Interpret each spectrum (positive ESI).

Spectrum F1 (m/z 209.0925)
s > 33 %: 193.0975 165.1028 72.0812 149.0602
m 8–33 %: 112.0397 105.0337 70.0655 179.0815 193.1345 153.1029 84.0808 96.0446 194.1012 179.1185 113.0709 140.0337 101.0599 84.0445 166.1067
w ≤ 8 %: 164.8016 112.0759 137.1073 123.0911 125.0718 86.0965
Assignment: Best ion formula, uncertain: C10H13N2O3+. Retention 1.2 min.
Fragment ions: 70.0655: C4H8N+ | 72.0812: C4H10N+ | 84.0445: C4H6NO+ | 84.0808: C5H10N+ | 96.0446: C5H6NO+ | 101.0599: C5H9O2+ | 105.0337: C7H5O+ | 112.0397: C5H6NO2+ (C5H7NO lost) | 112.0759: C6H10NO+ (C4H3NO2 lost) | 113.0709: C5H9N2O+ (C5H4O2 lost) | 123.0911: C7H11N2+ (C3H2O3 lost) | 125.0718: C6H9N2O+ (C4H4O2 lost) | 137.1073: C8H13N2+ (C2O3 lost) | 140.0337: C6H6NO3+ (C4H7N lost) | 149.0602: C9H9O2+ (CH4N2O lost) | 153.1029: C8H13N2O+ (C2O2 lost) | 165.1028: C9H13N2O+ (CO2 lost) | 179.0815: C9H11N2O2+ (CH2O lost)

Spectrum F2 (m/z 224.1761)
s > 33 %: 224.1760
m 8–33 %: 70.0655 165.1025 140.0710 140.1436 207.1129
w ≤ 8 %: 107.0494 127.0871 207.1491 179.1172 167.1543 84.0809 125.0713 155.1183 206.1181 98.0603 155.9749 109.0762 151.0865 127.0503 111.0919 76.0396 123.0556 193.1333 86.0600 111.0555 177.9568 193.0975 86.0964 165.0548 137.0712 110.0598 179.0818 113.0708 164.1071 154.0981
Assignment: Best ion formula, uncertain: C12H22N3O+. Retention 1.4 min.
Fragment ions: 70.0655: C4H8N+ | 84.0809: C5H10N+ | 86.0600: C4H8NO+ | 86.0964: C5H12N+ | 98.0603: C5H8NO+ | 107.0494: C7H7O+ | 109.0762: C6H9N2+ | 110.0598: C6H8NO+ | 111.0555: C5H7N2O+ | 111.0919: C6H11N2+ | 113.0708: C5H9N2O+ | 123.0556: C6H7N2O+ | 125.0713: C6H9N2O+ (C6H13N lost) | 127.0871: C6H11N2O+ (C6H11N lost) | 137.0712: C7H9N2O+ (C5H13N lost) | 140.1436: C9H18N+ (C3H4N2O lost) | 151.0865: C8H11N2O+ (C4H11N lost) | 154.0981: C7H12N3O+ (C5H10 lost) | 155.1183: C8H15N2O+ (C4H7N lost) | 164.1071: C10H14NO+ (C2H8N2 lost) | 165.1025: C9H13N2O+ (C3H9N lost) | 167.1543: C10H19N2+ (C2H3NO lost) | 193.1333: C11H17N2O+ (CH5N lost) | 207.1491: C12H19N2O+ (NH3 lost) | 224.1760: C12H22N3O+ precursor

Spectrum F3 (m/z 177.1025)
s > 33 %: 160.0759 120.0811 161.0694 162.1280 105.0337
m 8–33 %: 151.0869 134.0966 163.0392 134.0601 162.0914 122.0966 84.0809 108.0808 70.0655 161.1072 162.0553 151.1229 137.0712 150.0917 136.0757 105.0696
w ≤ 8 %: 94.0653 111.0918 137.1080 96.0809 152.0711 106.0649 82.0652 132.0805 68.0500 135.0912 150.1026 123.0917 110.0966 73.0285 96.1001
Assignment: Best ion formula, uncertain: C10H13N2O+. Retention 1.5 min.
Fragment ions: 68.0500: C4H6N+ | 70.0655: C4H8N+ | 82.0652: C5H8N+ (C5H5NO lost) | 84.0809: C5H10N+ (C5H3NO lost) | 94.0653: C6H8N+ (C4H5NO lost) | 96.0809: C6H10N+ (C4H3NO lost) | 105.0337: C7H5O+ (C3H8N2 lost) | 105.0696: C8H9+ (C2H4N2O lost) | 106.0649: C7H8N+ (C3H5NO lost) | 108.0808: C7H10N+ (C3H3NO lost) | 110.0966: C7H12N+ (C3HNO lost) | 111.0918: C6H11N2+ (C4H2O lost) | 120.0811: C8H10N+ (C2H3NO lost) | 122.0966: C8H12N+ (C2HNO lost) | 123.0917: C7H11N2+ (C3H2O lost) | 132.0805: C9H10N+ (CH3NO lost) | 134.0601: C8H8NO+ (C2H5N lost) | 134.0966: C9H12N+ (HNCO lost) | 135.0912: C8H11N2+ (C2H2O lost) | 136.0757: C8H10NO+ (C2H3N lost) | 137.0712: C7H9N2O+ (C3H4 lost) | 150.0917: C9H12NO+ (HCN lost) | 151.0869: C8H11N2O+ (C2H2 lost) | 160.0759: C10H10NO+ (NH3 lost)

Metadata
Sample origin: Homo sapiens
MS platform: Q Exactive
Study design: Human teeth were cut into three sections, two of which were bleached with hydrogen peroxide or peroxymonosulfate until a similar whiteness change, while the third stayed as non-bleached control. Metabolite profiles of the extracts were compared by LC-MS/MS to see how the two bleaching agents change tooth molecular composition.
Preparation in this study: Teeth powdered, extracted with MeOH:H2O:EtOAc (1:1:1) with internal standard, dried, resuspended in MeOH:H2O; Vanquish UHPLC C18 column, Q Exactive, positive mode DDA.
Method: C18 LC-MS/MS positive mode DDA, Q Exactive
Material: tooth crown (enamel and dentin)
Treatment: hydrogen peroxide bleaching
Study: phase 3 300 human teeth samples
